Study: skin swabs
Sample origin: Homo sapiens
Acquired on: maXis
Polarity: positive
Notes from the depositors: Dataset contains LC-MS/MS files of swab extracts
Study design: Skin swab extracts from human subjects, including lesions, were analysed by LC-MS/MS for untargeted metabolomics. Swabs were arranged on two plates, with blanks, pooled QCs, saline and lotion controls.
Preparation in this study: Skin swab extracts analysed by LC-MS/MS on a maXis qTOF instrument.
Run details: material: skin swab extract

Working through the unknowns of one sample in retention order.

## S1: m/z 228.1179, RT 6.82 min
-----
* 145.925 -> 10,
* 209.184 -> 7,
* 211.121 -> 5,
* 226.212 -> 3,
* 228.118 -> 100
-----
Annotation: Ion formula probably C9H19NNaO4+. This ion alone may not settle the call.

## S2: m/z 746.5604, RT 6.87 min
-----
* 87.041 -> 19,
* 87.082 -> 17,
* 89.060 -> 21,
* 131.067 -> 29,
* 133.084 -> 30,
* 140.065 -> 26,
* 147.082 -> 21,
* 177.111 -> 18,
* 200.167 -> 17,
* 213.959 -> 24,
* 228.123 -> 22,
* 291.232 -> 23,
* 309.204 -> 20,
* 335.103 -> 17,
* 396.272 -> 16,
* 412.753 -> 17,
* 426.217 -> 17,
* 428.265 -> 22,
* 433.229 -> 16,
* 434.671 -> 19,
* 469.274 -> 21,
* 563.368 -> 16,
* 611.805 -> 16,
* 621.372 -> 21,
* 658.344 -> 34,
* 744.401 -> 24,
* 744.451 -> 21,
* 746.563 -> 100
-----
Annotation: Ion formula probably C37H80NO13+. This scan alone may not settle the call.

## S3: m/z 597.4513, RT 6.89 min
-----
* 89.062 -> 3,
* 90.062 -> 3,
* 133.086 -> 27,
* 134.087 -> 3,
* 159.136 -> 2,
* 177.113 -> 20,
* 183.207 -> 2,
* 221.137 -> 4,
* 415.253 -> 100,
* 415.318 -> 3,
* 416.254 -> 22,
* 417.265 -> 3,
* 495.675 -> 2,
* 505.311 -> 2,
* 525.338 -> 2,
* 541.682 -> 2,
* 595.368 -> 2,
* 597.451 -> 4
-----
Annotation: Ion formula probably C31H65O10+. This scan alone may not settle the call.
Ranked candidates for C31H64O10 [M+H]+: CCCCCCCC(CCCCC)OCCOCCOCCOCCOCCOCCOCCOCCOCCO: 11%; CCCCCCCCCCCCCOCCOCCOCCOCCOCCOCCOCCOCCOCCO: 10%; something else: 79%

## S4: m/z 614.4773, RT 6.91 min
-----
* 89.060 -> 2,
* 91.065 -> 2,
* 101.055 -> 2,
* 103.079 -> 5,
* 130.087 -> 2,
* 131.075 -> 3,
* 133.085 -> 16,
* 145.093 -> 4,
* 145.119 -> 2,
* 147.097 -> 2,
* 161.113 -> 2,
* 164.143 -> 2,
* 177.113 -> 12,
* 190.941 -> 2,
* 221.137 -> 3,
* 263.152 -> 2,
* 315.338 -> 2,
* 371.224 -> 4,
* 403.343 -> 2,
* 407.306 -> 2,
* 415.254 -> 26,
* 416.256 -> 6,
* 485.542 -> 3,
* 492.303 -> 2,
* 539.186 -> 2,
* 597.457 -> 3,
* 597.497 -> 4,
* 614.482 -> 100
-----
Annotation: Ion formula probably C38H64NO5+.

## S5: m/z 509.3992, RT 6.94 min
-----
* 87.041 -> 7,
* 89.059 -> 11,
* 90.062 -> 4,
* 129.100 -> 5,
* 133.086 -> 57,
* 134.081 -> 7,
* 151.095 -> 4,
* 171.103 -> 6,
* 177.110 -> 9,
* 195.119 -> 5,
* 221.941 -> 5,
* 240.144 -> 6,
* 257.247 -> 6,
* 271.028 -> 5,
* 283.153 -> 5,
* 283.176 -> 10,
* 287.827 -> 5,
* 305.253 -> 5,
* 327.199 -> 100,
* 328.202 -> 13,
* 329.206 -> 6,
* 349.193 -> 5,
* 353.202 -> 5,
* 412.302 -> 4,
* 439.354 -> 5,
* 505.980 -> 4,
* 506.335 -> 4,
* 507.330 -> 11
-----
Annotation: Ion formula probably C34H53O3+. This scan alone may not settle the call.

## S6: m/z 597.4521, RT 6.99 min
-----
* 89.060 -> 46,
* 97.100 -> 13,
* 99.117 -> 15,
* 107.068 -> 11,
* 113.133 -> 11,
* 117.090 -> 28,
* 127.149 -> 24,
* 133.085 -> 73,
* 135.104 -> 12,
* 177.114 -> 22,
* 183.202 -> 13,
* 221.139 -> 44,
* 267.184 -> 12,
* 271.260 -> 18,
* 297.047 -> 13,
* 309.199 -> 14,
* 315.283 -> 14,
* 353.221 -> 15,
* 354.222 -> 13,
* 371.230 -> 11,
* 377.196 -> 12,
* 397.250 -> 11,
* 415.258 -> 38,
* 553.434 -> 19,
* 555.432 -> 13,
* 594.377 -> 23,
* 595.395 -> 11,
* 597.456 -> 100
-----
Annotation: Ion formula probably C31H65O10+. This scan alone may not settle the call.
Ranked candidates for C31H64O10 [M+H]+: CCCCCCCC(CCCCC)OCCOCCOCCOCCOCCOCCOCCOCCOCCO: 9%; CCCCCCCCCCCCCOCCOCCOCCOCCOCCOCCOCCOCCOCCO: 9%; something else: 82%

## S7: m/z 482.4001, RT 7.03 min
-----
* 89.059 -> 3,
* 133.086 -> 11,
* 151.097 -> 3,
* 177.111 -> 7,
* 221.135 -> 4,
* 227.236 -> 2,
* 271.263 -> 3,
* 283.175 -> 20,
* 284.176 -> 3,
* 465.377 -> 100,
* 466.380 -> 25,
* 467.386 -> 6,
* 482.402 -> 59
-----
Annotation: Likely formula C25H52O7 ([M+NH4]+, ion C25H56NO7+). Class: Organooxygen compounds.
Ranked candidates for C25H52O7 [M+NH4]+: CCCCCCCCCCCCCOCCOCCOCCOCCOCCOCCO: 33%; CC(C)CCCCCCCCCCOCCOCCOCCOCCOCCOCCO: 15%; something else: 52%

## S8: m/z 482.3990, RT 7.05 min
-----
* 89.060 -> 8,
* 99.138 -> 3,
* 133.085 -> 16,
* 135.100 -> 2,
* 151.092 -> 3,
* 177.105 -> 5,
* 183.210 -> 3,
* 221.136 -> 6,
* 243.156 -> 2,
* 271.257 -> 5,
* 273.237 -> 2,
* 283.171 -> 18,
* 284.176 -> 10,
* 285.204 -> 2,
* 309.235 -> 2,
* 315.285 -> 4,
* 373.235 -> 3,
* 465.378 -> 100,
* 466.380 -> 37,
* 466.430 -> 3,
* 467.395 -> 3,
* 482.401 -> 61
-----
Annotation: Ion formula probably C25H56NO7+. This scan alone may not settle the call.
Ranked candidates for C25H52O7 [M+NH4]+: CCCCCCCCCCCCCOCCOCCOCCOCCOCCOCCO: 10%; CCCCCCCCCCCC(C)OCCOCCOCCOCCOCCOCCO (in silico): 5%; something else: 85%

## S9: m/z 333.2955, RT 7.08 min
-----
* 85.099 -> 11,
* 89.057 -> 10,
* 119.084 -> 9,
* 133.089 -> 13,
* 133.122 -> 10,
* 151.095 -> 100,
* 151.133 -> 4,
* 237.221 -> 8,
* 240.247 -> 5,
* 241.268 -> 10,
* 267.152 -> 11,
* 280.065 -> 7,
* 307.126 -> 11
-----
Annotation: Likely formula C19H40O4 ([M+H]+, ion C19H41O4+). Class: Organooxygen compounds. This scan alone may not settle the call.
Ranked candidates for C19H40O4 [M+H]+: 2-[2-(2-tridecoxyethoxy)ethoxy]ethanol, CCCCCCCCCCCCCOCCOCCOCCO: 35%; something else: 65%

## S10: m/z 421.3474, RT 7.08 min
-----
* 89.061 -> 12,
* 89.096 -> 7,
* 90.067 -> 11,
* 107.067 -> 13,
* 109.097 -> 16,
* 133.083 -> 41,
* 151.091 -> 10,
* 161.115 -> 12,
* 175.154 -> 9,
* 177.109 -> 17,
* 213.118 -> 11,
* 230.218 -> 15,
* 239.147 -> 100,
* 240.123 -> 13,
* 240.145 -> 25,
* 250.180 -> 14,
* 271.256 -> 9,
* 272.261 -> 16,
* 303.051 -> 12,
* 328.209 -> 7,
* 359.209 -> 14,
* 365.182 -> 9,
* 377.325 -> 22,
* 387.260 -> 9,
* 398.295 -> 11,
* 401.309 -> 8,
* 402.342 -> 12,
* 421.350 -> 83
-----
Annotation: Ion formula probably C23H49O6+. This scan alone may not settle the call.

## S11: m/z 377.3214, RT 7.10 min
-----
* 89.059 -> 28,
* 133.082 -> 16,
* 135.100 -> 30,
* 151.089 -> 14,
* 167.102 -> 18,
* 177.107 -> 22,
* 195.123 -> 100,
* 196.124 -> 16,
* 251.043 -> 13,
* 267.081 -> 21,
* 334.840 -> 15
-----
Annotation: Likely formula C21H44O5 ([M+H]+, ion C21H45O5+). Class: Organooxygen compounds. This scan alone may not settle the call.
Ranked candidates for C21H44O5 [M+H]+: 2-[2-[2-(2-tridecoxyethoxy)ethoxy]ethoxy]ethanol, CCCCCCCCCCCCCOCCOCCOCCOCCO: 33%; 2-[2-[2-(2-tridecan-5-yloxyethoxy)ethoxy]ethoxy]ethanol, CCCCCCCCC(CCCC)OCCOCCOCCOCCO: 5%; 2-[2-[2-(2-tridecan-7-yloxyethoxy)ethoxy]ethoxy]ethanol, CCCCCCC(CCCCCC)OCCOCCOCCOCCO: 4%; 2-[2-[2-(2-tridecan-6-yloxyethoxy)ethoxy]ethoxy]ethanol, CCCCCCCC(CCCCC)OCCOCCOCCOCCO: 3%; something else: 55%

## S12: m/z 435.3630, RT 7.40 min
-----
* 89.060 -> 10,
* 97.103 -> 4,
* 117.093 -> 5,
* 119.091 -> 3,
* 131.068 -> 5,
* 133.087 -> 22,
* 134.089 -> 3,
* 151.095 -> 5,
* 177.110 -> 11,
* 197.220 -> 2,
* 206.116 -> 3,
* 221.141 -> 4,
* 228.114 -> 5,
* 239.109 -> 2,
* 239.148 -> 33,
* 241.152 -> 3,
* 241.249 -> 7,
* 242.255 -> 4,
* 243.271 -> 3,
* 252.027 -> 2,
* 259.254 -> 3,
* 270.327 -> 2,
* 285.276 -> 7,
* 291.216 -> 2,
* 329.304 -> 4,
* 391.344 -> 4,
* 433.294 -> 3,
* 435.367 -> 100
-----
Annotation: Likely formula C24H50O6 ([M+H]+, ion C24H51O6+). This scan alone may not settle the call.
Ranked candidates for C24H50O6 [M+H]+: CCCCCCCCCCCCCCOCCOCCOCCOCCOCCO: 30%; CCCCCCCCOCCOCCOCCOCCOCCOCCCCCC: 16%; CCCCCCCOCCOCCOCCOCCOCCOCCCCCCC: 6%; CCCCCCCCCCOCCOCCOCCOCCOCCOCCCC: 3%; something else: 45%

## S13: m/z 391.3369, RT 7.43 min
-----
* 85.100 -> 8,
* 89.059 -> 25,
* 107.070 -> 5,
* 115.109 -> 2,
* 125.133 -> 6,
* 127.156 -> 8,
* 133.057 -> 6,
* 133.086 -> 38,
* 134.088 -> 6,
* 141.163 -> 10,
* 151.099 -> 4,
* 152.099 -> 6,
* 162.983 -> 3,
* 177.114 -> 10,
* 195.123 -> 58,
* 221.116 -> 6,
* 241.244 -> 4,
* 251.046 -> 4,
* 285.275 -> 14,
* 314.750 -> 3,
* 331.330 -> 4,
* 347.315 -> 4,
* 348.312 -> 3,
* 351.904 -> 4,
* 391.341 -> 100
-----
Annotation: Ion formula probably C22H47O5+. May be an in-source fragment.

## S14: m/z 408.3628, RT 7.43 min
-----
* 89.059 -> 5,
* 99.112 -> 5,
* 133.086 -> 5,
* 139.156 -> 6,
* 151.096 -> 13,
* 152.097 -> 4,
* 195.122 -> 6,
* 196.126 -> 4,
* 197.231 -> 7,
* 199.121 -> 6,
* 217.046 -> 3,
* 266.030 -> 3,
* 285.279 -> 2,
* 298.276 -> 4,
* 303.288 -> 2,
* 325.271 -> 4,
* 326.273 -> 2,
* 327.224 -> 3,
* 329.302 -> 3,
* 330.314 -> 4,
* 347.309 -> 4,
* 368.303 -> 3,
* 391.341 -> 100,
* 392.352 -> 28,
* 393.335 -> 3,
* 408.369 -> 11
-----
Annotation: Likely formula C22H46O5 ([M+NH4]+, ion C22H50NO5+). Class: Organooxygen compounds. This scan alone may not settle the call.
Ranked candidates for C22H46O5 [M+NH4]+: 2-[2-[2-(2-tetradecoxyethoxy)ethoxy]ethoxy]ethanol, CCCCCCCCCCCCCCOCCOCCOCCOCCO: 49%; something else: 51%

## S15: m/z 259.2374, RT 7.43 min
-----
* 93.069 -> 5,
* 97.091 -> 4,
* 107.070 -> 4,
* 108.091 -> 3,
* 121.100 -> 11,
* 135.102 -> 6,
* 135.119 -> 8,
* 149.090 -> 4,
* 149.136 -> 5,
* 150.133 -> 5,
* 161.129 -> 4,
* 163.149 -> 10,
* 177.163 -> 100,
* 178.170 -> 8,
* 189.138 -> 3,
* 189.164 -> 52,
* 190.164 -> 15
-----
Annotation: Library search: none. Formula candidates: C14H31N2O2+, score 0.14.

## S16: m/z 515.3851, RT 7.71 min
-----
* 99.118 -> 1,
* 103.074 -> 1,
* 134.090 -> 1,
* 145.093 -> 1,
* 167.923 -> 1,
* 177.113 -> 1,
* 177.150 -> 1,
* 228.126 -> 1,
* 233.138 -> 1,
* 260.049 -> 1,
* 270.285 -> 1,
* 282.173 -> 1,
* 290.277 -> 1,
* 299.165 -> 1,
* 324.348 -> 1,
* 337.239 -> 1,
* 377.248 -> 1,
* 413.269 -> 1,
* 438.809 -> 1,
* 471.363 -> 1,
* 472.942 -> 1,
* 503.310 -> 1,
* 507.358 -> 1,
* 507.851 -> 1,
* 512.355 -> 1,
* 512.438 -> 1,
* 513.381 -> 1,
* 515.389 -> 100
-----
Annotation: Ion formula probably C27H56NaO7+. This ion alone may not settle the call.

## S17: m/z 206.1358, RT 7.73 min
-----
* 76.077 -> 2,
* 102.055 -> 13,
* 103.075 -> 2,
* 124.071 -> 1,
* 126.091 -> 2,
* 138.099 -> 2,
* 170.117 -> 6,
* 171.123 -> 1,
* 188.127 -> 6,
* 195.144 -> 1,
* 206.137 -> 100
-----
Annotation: Likely Dexpanthenol, CC(C)(CO)C(O)C(=O)NCCCO or a close isomer (C9H19NO4, [M+H]+).
Ranked candidates for C9H19NO4 [M+H]+: Dexpanthenol, CC(C)(CO)C(O)C(=O)NCCCO: 41%; something else: 59%

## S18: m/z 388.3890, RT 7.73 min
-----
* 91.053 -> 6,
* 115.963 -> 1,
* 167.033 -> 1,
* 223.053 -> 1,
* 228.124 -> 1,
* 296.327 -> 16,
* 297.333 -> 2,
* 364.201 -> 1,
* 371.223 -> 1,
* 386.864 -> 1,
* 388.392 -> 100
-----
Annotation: Composition C27H50N+; not identified further. This scan alone may not settle the call.

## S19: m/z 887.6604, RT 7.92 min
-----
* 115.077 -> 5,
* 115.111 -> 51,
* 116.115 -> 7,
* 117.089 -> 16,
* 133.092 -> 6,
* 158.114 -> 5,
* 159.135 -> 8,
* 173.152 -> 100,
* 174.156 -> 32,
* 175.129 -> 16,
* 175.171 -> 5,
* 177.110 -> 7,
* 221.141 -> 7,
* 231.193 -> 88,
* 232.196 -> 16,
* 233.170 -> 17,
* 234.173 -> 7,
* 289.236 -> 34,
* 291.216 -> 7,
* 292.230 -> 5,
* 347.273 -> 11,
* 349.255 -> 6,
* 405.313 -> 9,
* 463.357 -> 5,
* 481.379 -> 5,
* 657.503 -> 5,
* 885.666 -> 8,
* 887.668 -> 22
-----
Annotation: Ion formula probably C46H95O15+. Class: Organooxygen compounds.
Ranked candidates for C46H94O15 [M+H]+: CCCCOCC(C)OCC(C)OCC(C)OCC(C)OCC(C)OCC(C)OCC(C)OCC(C)OCC(C)OCC(C)OCC(C)OCC(C)OCC(C)OCC(C)O: 37%; CCCCOC(C)COC(C)COC(C)COC(C)COC(C)COC(C)COC(C)COC(C)COC(C)COC(C)COC(C)COC(C)COC(C)COC(C)CO: 14%; something else: 49%
